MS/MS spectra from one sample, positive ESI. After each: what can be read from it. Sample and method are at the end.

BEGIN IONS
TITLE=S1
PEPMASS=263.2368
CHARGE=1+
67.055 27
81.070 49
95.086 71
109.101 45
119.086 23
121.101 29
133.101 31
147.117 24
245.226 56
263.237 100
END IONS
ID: Ion formula C18H31O+; adduct and structure open. (p = 1.00). It comes off at 6.0 min.
Peaks: 263.237 precursor | 245.226 C18H29+ (loss of H2O) | 147.117 C11H15+ | 133.101 C10H13+ | 121.101 C9H13+ | 119.086 C9H11+ | 109.101 C8H13+ | 95.086 C7H11+ | 81.070 C6H9+ | 67.055 C5H7+

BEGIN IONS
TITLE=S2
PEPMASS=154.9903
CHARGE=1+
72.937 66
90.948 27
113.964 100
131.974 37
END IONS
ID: Likely inorganic or metal-containing ion. (p = 0.80). It comes off at 6.0 min.

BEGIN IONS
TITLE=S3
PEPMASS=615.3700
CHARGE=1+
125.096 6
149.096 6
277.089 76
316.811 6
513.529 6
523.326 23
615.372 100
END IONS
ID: Small ions: 149.096 C10H13O+, 125.096 C8H13O+. Tentative formulas, best first: C36H55O6S+ (score 0.08, explains 79%). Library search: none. It comes off at 6.0 min.

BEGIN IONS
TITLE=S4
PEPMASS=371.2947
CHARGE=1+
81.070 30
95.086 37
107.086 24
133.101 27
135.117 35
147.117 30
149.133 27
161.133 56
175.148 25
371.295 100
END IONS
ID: [M+H-2H2O]+ of C25H42O4; probably Methyl Deoxycholate, COC(=O)CCC(C)C1CCC2C3CCC4CC(O)CCC4(C)C3CC(O)C12C or a near isomer. Class: Steroids and steroid derivatives. (p = 0.84). It comes off at 6.0 min.
Peaks: 371.295 precursor | 175.148 C13H19+ | 161.133 C12H17+ | 149.133 C11H17+ | 147.117 C11H15+ | 135.117 C10H15+ | 133.101 C10H13+ | 107.086 C8H11+ | 95.086 C7H11+ | 81.070 C6H9+
Structure candidates, most likely first: Methyl Deoxycholate, COC(=O)CCC(C)C1CCC2C3CCC4CC(O)CCC4(C)C3CC(O)C12C as [M+H-2H2O]+: 24% | COC(=O)CCC(C)C1CCC2C3C(O)CC4CC(O)CCC4(C)C3CCC12C as [M+H-2H2O]+: 6% | COC(=O)CCC(C)C1CCC2C3CCC4C=CCCC4(C)C3CC(O)C12C as [M+H-H2O]+: 5% | COC(=O)CCC(C)C1CCC2C3CCC4CC(O)CCC4(C)C3C(O)CC12C as [M+H-2H2O]+: 5% | CC(CCC(=O)O)C1(C)CCC2C3C(O)CC4CC(O)CCC4(C)C3CCC21C as [M+H-2H2O]+: 3% | none of these: 57%

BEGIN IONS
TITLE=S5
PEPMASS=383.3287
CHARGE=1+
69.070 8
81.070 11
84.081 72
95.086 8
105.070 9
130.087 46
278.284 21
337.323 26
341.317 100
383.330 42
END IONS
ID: C22H43N2O3+; most likely C22H42N2O3 as [M+H]+. No structure assigned. (p = 0.71). It comes off at 6.1 min.
Peaks: 383.330 precursor | 341.317 C20H41N2O2+ (loss of C2H2O) | 278.284 C19H36N+ | 130.087 C6H12NO2+ | 105.070 C8H9+ | 95.086 C7H11+ | 84.081 C5H10N+ | 81.070 C6H9+ | 69.070 C5H9+
Structure candidates for C22H42N2O3 [M+H]+, most likely first: CCCCC=CCCCCCCCCNCCCCC(NC(C)=O)C(=O)O (in silico): 15% | none of these: 85%

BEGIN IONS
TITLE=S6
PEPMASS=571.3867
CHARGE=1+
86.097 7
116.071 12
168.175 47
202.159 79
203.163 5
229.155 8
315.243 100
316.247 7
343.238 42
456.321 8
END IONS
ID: Small ions: 168.175 C11H22N+, 116.071 C5H10NO2+, 86.097 C5H12N+. No formula scored well. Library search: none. It comes off at 6.1 min.

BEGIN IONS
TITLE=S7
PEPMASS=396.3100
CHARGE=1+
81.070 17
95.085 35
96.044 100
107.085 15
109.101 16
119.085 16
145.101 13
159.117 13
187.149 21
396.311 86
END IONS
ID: Best ion formula, uncertain: C23H42NO4+. (p = 0.54). It comes off at 6.1 min.
Peaks: 396.311 precursor | 187.149 C14H19+ | 159.117 C12H15+ | 145.101 C11H13+ | 119.085 C9H11+ | 109.101 C8H13+ | 107.085 C8H11+ | 96.044 C5H6NO+ | 95.085 C7H11+ | 81.070 C6H9+

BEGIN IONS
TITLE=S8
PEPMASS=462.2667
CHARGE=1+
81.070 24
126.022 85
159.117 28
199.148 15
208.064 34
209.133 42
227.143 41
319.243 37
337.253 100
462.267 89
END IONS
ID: Best ion formula, uncertain: C26H40NO4S+. (p = 0.64). It comes off at 6.1 min.
Peaks: 462.267 precursor | 337.253 C24H33O+ | 319.243 C24H31+ | 227.143 C16H19O+ | 209.133 C16H17+ | 208.064 C7H14NO4S+ | 199.148 C15H19+ | 159.117 C12H15+ | 126.022 C2H8NO3S+ | 81.070 C6H9+

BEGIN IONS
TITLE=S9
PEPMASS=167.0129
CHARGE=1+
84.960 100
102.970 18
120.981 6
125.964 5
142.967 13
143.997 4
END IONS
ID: Likely inorganic or metal-containing ion. (p = 0.80). It comes off at 6.1 min.

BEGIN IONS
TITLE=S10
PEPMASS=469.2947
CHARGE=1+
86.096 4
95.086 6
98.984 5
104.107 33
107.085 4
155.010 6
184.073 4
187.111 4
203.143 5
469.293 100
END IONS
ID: Small ions: 107.085 C8H11+, 104.107 C5H14NO+, 95.086 C7H11+, 86.096 C5H12N+. Commonly read as 104.107 (choline), though other structures fit. No formula scored well. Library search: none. It comes off at 6.1 min.

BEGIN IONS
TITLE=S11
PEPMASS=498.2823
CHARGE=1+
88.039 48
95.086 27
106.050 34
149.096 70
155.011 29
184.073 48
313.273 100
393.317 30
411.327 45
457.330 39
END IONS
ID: Tentatively the lipid LPS 16:0 (C22H44NO9P, [M+H]+). (p = 0.53). It comes off at 6.1 min.
Peaks: 313.273 C19H37O3+ | 184.073 C5H15NO4P+ | 155.011 C3H8O5P+ | 149.096 C10H13O+ | 106.050 C3H8NO3+ | 95.086 C7H11+ | 88.039 C3H6NO2+

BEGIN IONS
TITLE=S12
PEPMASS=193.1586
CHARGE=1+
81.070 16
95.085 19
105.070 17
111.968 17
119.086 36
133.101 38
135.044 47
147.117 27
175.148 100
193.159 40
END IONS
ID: C13H21O+; most likely C13H20O as [M+H]+. No structure assigned. (p = 0.79). It comes off at 6.1 min.
Peaks: 193.159 precursor | 175.148 C13H19+ (loss of H2O) | 147.117 C11H15+ (loss of C2H6O) | 133.101 C10H13+ (loss of C3H8O) | 119.086 C9H11+ (loss of C4H10O) | 105.070 C8H9+ (loss of C5H12O) | 95.085 C7H11+ (loss of C6H10O) | 81.070 C6H9+

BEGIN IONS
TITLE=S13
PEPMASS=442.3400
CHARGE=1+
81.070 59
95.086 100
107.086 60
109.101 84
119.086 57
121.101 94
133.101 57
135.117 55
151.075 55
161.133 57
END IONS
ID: Best ion formula, uncertain: C29H45O3+. The selected precursor is its M+1 isotope peak. (p = 0.89). It comes off at 6.2 min.

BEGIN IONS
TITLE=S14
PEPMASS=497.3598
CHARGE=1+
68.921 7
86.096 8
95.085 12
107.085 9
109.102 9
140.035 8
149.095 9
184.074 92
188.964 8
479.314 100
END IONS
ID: Small ions: 140.035 C6H6NO3+, 107.085 C8H11+, 95.085 C7H11+, 86.096 C5H12N+. No formula scored well. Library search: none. It comes off at 6.2 min.

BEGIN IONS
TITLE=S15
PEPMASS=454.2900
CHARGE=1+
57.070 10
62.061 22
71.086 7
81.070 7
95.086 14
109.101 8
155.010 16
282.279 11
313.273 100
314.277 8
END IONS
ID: Tentatively the lipid LPE 16:0 (C21H44NO7P, [M+H]+). (p = 0.65). It comes off at 6.2 min.
Peaks: 313.273 C19H37O3+ | 282.279 C18H36NO+ | 155.010 C3H8O5P+ | 109.101 C8H13+ | 95.086 C7H11+ | 81.070 C6H9+ | 71.086 C5H11+ | 62.061 C2H8NO+ | 57.070 C4H9+

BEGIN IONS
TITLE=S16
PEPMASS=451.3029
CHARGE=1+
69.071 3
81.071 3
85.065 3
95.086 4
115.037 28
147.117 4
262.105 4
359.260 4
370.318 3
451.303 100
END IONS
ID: Best ion formula, uncertain: C24H44NaO6+. (p = 0.69). It comes off at 6.2 min.
Peaks: 451.303 precursor | 359.260 C23H35O3+ (loss of CH9NaO3) | 147.117 C11H15+ | 115.037 C3H8NaO3+ | 95.086 C7H11+ | 85.065 C5H9O+ | 81.071 C6H9+ | 69.071 C5H9+

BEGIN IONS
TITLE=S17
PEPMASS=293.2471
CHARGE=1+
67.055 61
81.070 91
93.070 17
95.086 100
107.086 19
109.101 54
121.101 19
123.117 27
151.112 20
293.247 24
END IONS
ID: Tentatively the lipid FA 18:3 methyl ester (C19H32O2, [M+H]+). (p = 0.84). It comes off at 6.2 min.
Peaks: 293.247 precursor | 151.112 C10H15O+ | 123.117 C9H15+ | 121.101 C9H13+ | 109.101 C8H13+ | 107.086 C8H11+ | 95.086 C7H11+ | 93.070 C7H9+ | 81.070 C6H9+ | 67.055 C5H7+

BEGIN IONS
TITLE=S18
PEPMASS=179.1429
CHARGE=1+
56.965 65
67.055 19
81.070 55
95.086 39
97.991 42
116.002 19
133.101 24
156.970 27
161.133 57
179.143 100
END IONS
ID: C12H19O+; most likely C12H18O as [M+H]+. No structure assigned. (p = 0.70). It comes off at 6.2 min.
Peaks: 179.143 precursor | 161.133 C12H17+ (loss of H2O) | 133.101 C10H13+ (loss of C2H6O) | 95.086 C7H11+ (loss of C5H8O) | 81.070 C6H9+ (loss of C6H10O) | 67.055 C5H7+
Structure candidates for C12H18O [M+H]+, most likely first: 2-cyclohexylidenecyclohexan-1-one, O=C1CCCCC1=C1CCCCC1: 34% | dodeca-2,4,6-trienal, CCCCCC=CC=CC=CC=O: 5% | none of these: 61%

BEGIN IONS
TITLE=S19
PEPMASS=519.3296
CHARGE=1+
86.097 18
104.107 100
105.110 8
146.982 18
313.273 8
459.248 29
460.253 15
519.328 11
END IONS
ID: Small ions: 104.107 C5H14NO+, 86.097 C5H12N+. Commonly read as 104.107 (choline), 86.097 (leucine or isoleucine immonium), though other structures fit. No formula scored well. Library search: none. It comes off at 6.2 min.

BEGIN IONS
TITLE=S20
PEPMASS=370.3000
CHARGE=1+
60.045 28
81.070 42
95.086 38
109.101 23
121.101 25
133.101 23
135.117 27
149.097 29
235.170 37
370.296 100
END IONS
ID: Small ions: 149.097 C10H13O+, 135.117 C10H15+, 133.101 C10H13+, 121.101 C9H13+, 109.101 C8H13+, 95.086 C7H11+, 81.070 C6H9+, 60.045 C2H6NO+. No formula scored well. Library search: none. It comes off at 6.2 min.

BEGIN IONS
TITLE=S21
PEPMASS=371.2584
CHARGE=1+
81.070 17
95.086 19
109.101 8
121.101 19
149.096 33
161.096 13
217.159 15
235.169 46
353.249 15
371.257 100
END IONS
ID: [M+H]+ of C24H34O3, probably 3-oxochola-4,6-dien-24-oate, CC(CCC(=O)O)C1CCC2C3C=CC4=CC(=O)CCC4(C)C3CCC12C. Class: Steroids and steroid derivatives. (p = 0.87). It comes off at 6.3 min.
Peaks: 371.257 precursor | 353.249 C24H33O2+ (loss of H2O) | 235.169 C15H23O2+ | 217.159 C15H21O+ | 161.096 C11H13O+ | 149.096 C10H13O+ | 121.101 C9H13+ | 109.101 C8H13+ | 95.086 C7H11+ | 81.070 C6H9+
Structure candidates for C24H34O3 [M+H]+, most likely first: 3-oxochola-4,6-dien-24-oate, CC(CCC(=O)O)C1CCC2C3C=CC4=CC(=O)CCC4(C)C3CCC12C: 87% | none of these: 13%

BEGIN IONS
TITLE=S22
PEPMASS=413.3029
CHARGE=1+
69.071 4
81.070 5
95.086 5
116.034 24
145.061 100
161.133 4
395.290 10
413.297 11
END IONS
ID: Best ion formula, uncertain: C27H41O3+. A better scan would help confirm this. Some main peaks are unassigned, so the spectrum may be mixed. It comes off at 6.3 min.

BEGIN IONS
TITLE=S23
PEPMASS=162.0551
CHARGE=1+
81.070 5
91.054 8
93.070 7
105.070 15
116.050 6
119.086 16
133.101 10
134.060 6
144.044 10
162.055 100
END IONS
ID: C9H8NO2+; most likely C9H7NO2 as [M+H]+. No structure assigned. It comes off at 6.3 min.

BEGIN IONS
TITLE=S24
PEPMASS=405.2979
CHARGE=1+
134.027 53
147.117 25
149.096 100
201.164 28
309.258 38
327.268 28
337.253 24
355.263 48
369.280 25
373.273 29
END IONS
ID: Mass differences fit CH4O to 373.273. Small ions: 149.096 C10H13O+, 147.117 C11H15+. No formula scored well. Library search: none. It comes off at 6.3 min.

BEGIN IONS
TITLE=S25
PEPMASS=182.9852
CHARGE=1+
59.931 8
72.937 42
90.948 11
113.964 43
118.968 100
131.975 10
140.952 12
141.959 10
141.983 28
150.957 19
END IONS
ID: Likely inorganic or metal-containing ion. (p = 0.80). It comes off at 6.3 min.

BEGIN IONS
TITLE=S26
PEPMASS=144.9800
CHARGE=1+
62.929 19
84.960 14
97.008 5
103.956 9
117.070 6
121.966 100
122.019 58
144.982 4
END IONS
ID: Likely inorganic or metal-containing ion. (p = 0.80). It comes off at 6.3 min.

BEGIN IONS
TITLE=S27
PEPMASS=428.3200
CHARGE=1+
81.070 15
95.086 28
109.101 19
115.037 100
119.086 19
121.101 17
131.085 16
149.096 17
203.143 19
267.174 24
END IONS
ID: Small ions: 149.096 C10H13O+, 131.085 C10H11+, 121.101 C9H13+, 119.086 C9H11+, 109.101 C8H13+, 95.086 C7H11+, 81.070 C6H9+. No formula scored well. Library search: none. It comes off at 6.3 min.

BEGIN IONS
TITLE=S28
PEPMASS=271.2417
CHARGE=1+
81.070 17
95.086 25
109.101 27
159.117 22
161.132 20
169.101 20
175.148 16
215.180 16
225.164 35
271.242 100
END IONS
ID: Ion formula C20H31+; adduct and structure open. (p = 1.00). It comes off at 6.3 min.
Peaks: 271.242 precursor | 215.180 C16H23+ (loss of C4H8) | 175.148 C13H19+ (loss of C7H12) | 161.132 C12H17+ | 159.117 C12H15+ | 109.101 C8H13+ | 95.086 C7H11+ | 81.070 C6H9+

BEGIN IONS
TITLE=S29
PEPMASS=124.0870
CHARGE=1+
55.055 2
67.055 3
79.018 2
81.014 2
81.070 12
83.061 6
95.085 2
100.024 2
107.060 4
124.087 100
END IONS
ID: Ion formula C6H10N3+; adduct and structure open. It comes off at 6.4 min.

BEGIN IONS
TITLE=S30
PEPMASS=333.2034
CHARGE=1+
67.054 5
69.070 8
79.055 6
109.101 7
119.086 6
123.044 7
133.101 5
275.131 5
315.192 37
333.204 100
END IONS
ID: Best ion formula, uncertain: C18H30NaO4+. (p = 0.74). It comes off at 6.4 min.
Peaks: 333.204 precursor | 315.192 C18H28NaO3+ (loss of H2O) | 133.101 C10H13+ | 123.044 C7H7O2+ | 119.086 C9H11+ | 109.101 C8H13+ | 79.055 C6H7+ | 69.070 C5H9+ | 67.054 C5H7+

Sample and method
Organism or sample type: Mus musculus
Instrument: Q Exactive
Study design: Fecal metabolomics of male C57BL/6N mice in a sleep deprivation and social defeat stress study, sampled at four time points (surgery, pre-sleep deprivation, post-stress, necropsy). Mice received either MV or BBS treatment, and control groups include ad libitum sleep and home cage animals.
Time: post stress
Sleep: ad libitum
Material: stool
Latitude and longitude as deposited: 42.06 N, 87.67 W
Extract: methanol-water (1:1)
Method: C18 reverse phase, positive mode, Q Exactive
Strain: C57BL/6N
Treatment: BBS (control)
Title: ONR Primary - Stool
